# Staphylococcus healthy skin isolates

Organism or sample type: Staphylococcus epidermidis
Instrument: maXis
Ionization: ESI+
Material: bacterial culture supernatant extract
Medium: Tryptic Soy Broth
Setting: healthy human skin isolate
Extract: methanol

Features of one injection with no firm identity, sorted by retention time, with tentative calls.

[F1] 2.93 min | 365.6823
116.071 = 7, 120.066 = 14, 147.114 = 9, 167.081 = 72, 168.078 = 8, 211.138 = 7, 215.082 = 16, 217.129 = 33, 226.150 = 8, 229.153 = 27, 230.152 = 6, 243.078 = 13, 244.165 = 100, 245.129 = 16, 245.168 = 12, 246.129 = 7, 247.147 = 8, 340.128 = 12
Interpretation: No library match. Formula: undetermined. Small ions: 116.071 C5H10NO2+.

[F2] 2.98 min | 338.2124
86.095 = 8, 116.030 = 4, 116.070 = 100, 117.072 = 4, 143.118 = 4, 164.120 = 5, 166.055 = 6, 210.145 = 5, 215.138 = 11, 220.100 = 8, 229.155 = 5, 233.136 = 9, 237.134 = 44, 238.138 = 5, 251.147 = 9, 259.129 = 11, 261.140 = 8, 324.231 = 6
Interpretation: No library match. Formula: undetermined. Small ions: 116.070 C5H10NO2+, 86.095 C5H12N+.

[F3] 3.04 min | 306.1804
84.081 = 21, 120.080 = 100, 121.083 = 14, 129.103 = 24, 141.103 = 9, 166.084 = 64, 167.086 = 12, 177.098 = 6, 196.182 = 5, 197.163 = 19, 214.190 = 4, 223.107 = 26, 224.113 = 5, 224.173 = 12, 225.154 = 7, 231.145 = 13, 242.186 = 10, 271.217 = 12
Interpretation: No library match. Formula candidates: C16H24N3O3+ (79% of fragment height). Small ions: 84.081 C5H10N+. Possible markers: 84.081 (lysine or pipecolate immonium).
